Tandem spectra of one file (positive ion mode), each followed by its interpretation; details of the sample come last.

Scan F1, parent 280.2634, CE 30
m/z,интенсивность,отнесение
81.0699,56,C6H9+ loss of C12H25NO
83.0855,39,C6H11+ loss of C12H23NO
95.0855,64,C7H11+ loss of C11H23NO
97.1012,30,C7H13+ loss of C11H21NO
100.0756,16,C5H10NO+ loss of C13H24
107.0855,16,C8H11+ loss of C10H23NO
109.1012,45,C8H13+ loss of C10H21NO
114.0914,16,C6H12NO+ loss of C12H22
121.1013,20,C9H13+ loss of C9H21NO
123.1168,30,C9H15+ loss of C9H19NO
133.1011,21,C10H13+ loss of C8H21NO
135.1167,20,C10H15+ loss of C8H19NO
137.1322,14,C10H17+ loss of C8H17NO
147.1168,19,C11H15+ loss of C7H19NO
149.0233,100,
149.1324,21,C11H17+ loss of C7H17NO
150.0267,98,
163.1480,16,C12H19+ loss of C6H15NO
165.1638,16,C12H21+ loss of C6H13NO
245.2262,71,C18H29+ loss of H2O + NH3
263.2368,99,C18H31O+ loss of NH3
280.2634,98,precursor
What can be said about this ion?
Composition C18H34NO+; not identified further. Confidence 0.97. The spectrum may be mixed. Eluted at 1.8 min.

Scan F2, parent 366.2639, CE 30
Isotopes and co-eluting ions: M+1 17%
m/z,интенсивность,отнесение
80.9480,35,
88.0755,7,C4H10NO+
88.1121,100,C5H14N+
114.1367,5,
115.9625,5,
188.2314,5,
218.9764,8,
308.7629,5,
311.3215,7,
Identity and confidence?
Ion formula probably C21H36NO4+. This scan alone may not settle the call. Confidence 0.89. Eluted at 2.0 min.

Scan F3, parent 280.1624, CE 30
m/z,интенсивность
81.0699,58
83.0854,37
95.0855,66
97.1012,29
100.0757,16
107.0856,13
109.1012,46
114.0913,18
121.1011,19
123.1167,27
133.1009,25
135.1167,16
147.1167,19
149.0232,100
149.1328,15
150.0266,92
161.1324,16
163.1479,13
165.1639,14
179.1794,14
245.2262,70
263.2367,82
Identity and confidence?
Likely formula C16H22O4 ([M+H]+, ion C16H23O4+). What was isolated is the M+1 isotope of that ion. Confidence 0.72. The spectrum may be mixed. Eluted at 1.9 min.

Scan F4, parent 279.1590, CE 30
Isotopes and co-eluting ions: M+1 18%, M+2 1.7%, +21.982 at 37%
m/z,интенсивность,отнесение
149.0232,100,C8H5O3+ loss of C8H18O
Best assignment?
Tentatively Dibutyl phthalate, CCCCOC(=O)c1ccccc1C(=O)OCCCC or a related isomer (C16H22O4, [M+H]+). Confidence 0.57. Eluted at 1.8 min.
Structure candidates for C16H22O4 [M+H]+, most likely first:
  Dibutyl phthalate, CCCCOC(=O)c1ccccc1C(=O)OCCCC 0.44
  Diisobutyl phthalate, CC(C)COC(=O)c1ccccc1C(=O)OCC(C)C 0.05
  Octyl hydrogen phthalate, CCCCCCCCOC(=O)c1ccccc1C(=O)O 0.04
  not listed 0.47

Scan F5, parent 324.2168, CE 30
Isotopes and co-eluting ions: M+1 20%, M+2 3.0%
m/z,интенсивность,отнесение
80.9479,4,
149.0235,100,C8H5O3+ loss of C10H25NO
205.0863,14,
218.9798,5,
Best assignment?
Likely formula C18H26O4 ([M+NH4]+, ion C18H30NO4+). Confidence 0.98. Eluted at 1.8 min.
Structure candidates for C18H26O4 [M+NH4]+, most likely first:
  1-O-butyl 2-O-hexyl benzene-1,2-dicarboxylate, CCCCCCOC(=O)c1ccccc1C(=O)OCCCC 0.12
  not listed 0.88

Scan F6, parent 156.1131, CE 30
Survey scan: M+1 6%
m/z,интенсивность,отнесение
84.0808,13,C5H10N+ loss of C2H4N2O
111.0916,100,C6H11N2+ loss of CH3NO
112.0759,5,C6H10NO+ loss of CH4N2
139.1113,3,
156.1134,17,precursor
Identity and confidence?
Likely formula C7H13N3O ([M+H]+, ion C7H14N3O+). Confidence 0.70. Eluted at 1.9 min.

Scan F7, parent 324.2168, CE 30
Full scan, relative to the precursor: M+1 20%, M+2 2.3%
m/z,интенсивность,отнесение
80.9477,6,
102.1065,3,
149.0232,100,C8H5O3+ loss of C10H25NO
205.0852,17,
218.9900,5,
266.9498,3,
314.9369,3,
What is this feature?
Likely formula C18H26O4 ([M+NH4]+, ion C18H30NO4+). This scan alone may not settle the call. Confidence 0.90. Eluted at 2.0 min.

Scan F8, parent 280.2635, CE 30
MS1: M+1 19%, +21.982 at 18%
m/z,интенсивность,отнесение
81.0699,58,C6H9+ loss of C12H25NO
83.0856,38,C6H11+ loss of C12H23NO
93.0699,16,C7H9+ loss of C11H25NO
95.0855,67,C7H11+ loss of C11H23NO
97.1012,30,C7H13+ loss of C11H21NO
107.0856,16,C8H11+ loss of C10H23NO
109.1012,48,C8H13+ loss of C10H21NO
114.0914,18,C6H12NO+ loss of C12H22
121.1011,20,C9H13+ loss of C9H21NO
123.1167,30,C9H15+ loss of C9H19NO
133.1013,19,C10H13+ loss of C8H21NO
135.1165,15,C10H15+ loss of C8H19NO
137.1325,16,C10H17+ loss of C8H17NO
147.1167,18,C11H15+ loss of C7H19NO
149.0233,68,
149.1326,17,C11H17+ loss of C7H17NO
150.0267,62,
161.1322,19,
165.1633,17,C12H21+ loss of C6H13NO
245.2262,68,C18H29+ loss of H2O + NH3
263.2368,91,C18H31O+ loss of NH3
280.2633,100,precursor
Annotation?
Tentatively the lipid FA 18:2 amide (C18H33NO, [M+H]+). Confidence 0.60. Eluted at 2.0 min.

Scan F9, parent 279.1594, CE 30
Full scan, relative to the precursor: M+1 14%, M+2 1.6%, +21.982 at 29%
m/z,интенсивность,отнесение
149.0233,100,C8H5O3+ loss of C8H18O
Identity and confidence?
Likely formula C16H22O4 ([M+H]+, ion C16H23O4+). Class: Benzene and substituted derivatives. Confidence 0.77. Eluted at 1.9 min.
Structure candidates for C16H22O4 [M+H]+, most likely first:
  Dibutyl phthalate, CCCCOC(=O)c1ccccc1C(=O)OCCCC 0.44
  Octyl hydrogen phthalate, CCCCCCCCOC(=O)c1ccccc1C(=O)O 0.03
  Diisobutyl phthalate, CC(C)COC(=O)c1ccccc1C(=O)OCC(C)C 0.03
  not listed 0.50

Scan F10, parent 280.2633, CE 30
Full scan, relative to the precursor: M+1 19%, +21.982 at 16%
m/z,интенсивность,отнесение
81.0698,63,C6H9+ loss of C12H25NO
83.0857,43,C6H11+ loss of C12H23NO
95.0855,57,C7H11+ loss of C11H23NO
97.1012,29,C7H13+ loss of C11H21NO
109.1012,43,C8H13+ loss of C10H21NO
114.0911,15,C6H12NO+ loss of C12H22
119.0854,16,C9H11+ loss of C9H23NO
121.1012,19,C9H13+ loss of C9H21NO
123.1167,29,C9H15+ loss of C9H19NO
133.1007,17,C10H13+ loss of C8H21NO
135.1169,18,C10H15+ loss of C8H19NO
147.1166,13,C11H15+ loss of C7H19NO
149.0233,84,
149.1321,16,C11H17+ loss of C7H17NO
150.0266,83,
151.1477,13,C11H19+ loss of C7H15NO
161.1326,19,
163.1472,16,C12H19+ loss of C6H15NO
214.7764,18,
245.2263,61,C18H29+ loss of H2O + NH3
263.2369,91,C18H31O+ loss of NH3
280.2634,100,precursor
Identity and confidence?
Probably FA 18:2 amide, C18H33NO, as [M+H]+. Confidence 0.82. Eluted at 1.9 min.

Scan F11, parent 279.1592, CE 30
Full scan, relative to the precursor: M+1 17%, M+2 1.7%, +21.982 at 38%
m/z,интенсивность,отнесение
149.0233,100,C8H5O3+ loss of C8H18O
What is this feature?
Likely formula C16H22O4 ([M+H]+, ion C16H23O4+). Confidence 0.77. Eluted at 1.9 min.
Structure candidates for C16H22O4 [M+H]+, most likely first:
  Dibutyl phthalate, CCCCOC(=O)c1ccccc1C(=O)OCCCC 0.38
  not listed 0.62

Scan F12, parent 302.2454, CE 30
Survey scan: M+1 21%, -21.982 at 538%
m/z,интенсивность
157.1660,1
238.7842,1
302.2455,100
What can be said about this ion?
Composition C18H33NNaO+; not identified further. This ion alone may not settle the call. Eluted at 2.0 min.

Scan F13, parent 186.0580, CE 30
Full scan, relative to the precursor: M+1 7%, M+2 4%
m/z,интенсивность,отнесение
93.0573,1,C6H7N+•
106.0651,6,C7H8N+ loss of CH4O2S
168.0475,2,C8H10NOS+ loss of H2O
186.0580,100,precursor
What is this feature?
Ion formula probably C8H12NO2S+. The call may need more than this one scan. Confidence 0.73. Eluted at 2.0 min.

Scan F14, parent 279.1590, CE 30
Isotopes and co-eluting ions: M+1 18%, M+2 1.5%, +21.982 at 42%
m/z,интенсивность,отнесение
149.0233,100,C8H5O3+ loss of C8H18O
Annotation?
Tentatively Dibutyl phthalate, CCCCOC(=O)c1ccccc1C(=O)OCCCC or a related isomer (C16H22O4, [M+H]+). Confidence 0.57. Eluted at 2.0 min.
Structure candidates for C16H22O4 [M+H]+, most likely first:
  Dibutyl phthalate, CCCCOC(=O)c1ccccc1C(=O)OCCCC 0.44
  Diisobutyl phthalate, CC(C)COC(=O)c1ccccc1C(=O)OCC(C)C 0.04
  Octyl hydrogen phthalate, CCCCCCCCOC(=O)c1ccccc1C(=O)O 0.04
  not listed 0.48

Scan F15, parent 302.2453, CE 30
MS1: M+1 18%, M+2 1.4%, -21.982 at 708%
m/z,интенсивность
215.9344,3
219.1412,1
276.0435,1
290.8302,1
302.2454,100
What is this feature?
Composition C18H33NNaO+; not identified further. This ion alone may not settle the call. Eluted at 1.9 min.

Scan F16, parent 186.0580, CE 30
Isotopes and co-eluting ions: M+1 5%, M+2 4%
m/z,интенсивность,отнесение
93.0573,1,C6H7N+•
106.0651,6,C7H8N+ loss of CH4O2S
168.0476,2,C8H10NOS+ loss of H2O
186.0580,100,precursor
What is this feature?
Ion formula probably C8H12NO2S+. The call may need more than this one scan. Confidence 0.64. Eluted at 1.9 min.

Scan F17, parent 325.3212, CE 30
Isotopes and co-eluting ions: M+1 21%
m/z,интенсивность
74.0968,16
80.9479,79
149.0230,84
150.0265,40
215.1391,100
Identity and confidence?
Low-mass fragments fit 74.0968 C4H12N+. Formula: undetermined. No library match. Eluted at 2.0 min.

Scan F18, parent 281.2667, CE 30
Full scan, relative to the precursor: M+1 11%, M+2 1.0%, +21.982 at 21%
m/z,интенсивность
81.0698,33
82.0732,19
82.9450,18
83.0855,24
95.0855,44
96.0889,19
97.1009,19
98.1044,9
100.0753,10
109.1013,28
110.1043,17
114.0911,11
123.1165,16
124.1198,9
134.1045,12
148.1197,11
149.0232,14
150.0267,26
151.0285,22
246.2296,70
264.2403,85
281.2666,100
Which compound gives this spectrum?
Composition C18H34NO+; not identified further. What was isolated is the M+1 isotope of that ion. Eluted at 2.0 min.

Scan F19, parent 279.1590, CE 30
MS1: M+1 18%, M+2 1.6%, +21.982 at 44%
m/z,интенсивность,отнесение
149.0233,100,C8H5O3+ loss of C8H18O
Which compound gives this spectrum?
Tentatively Dibutyl phthalate, CCCCOC(=O)c1ccccc1C(=O)OCCCC or a related isomer (C16H22O4, [M+H]+). Confidence 0.53. Eluted at 1.9 min.
Structure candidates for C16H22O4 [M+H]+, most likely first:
  Dibutyl phthalate, CCCCOC(=O)c1ccccc1C(=O)OCCCC 0.44
  Diisobutyl phthalate, CC(C)COC(=O)c1ccccc1C(=O)OCC(C)C 0.04
  Octyl hydrogen phthalate, CCCCCCCCOC(=O)c1ccccc1C(=O)O 0.04
  Butyl isobutyl phthalate, CCCCOC(=O)c1ccccc1C(=O)OCC(C)C 0.03
  not listed 0.45

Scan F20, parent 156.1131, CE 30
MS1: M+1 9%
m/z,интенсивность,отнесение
84.0808,13,C5H10N+ loss of C2H4N2O
111.0916,100,C6H11N2+ loss of CH3NO
112.0756,6,C6H10NO+ loss of CH4N2
156.1133,18,precursor
Best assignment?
Likely formula C7H13N3O ([M+H]+, ion C7H14N3O+). Confidence 0.71. Eluted at 1.9 min.

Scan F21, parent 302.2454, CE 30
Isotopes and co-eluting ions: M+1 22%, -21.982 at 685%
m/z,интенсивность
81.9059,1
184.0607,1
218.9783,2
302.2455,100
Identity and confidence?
Composition C18H33NNaO+; not identified further. This ion alone may not settle the call. Eluted at 1.9 min.

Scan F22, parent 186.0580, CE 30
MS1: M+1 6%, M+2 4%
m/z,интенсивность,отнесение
93.0571,1,C6H7N+•
106.0652,6,C7H8N+ loss of CH4O2S
168.0475,2,C8H10NOS+ loss of H2O
186.0580,100,precursor
Annotation?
Ion formula probably C8H12NO2S+. The call may need more than this one scan. Confidence 0.73. Eluted at 1.9 min.

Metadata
Organism or sample type: Homo sapiens
Acquired on: Thermo Q Exactive HF hybrid Orbitrap
Study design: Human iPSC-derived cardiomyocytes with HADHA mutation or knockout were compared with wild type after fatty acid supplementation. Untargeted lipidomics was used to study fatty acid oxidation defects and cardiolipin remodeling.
Treatment: fatty acid supplementation
Time: 6 days
Material: iPSC-derived cardiomyocytes
Genotype: HADHA mutant
Method: reversed phase C18, positive mode
Mass range: lowmz
Title: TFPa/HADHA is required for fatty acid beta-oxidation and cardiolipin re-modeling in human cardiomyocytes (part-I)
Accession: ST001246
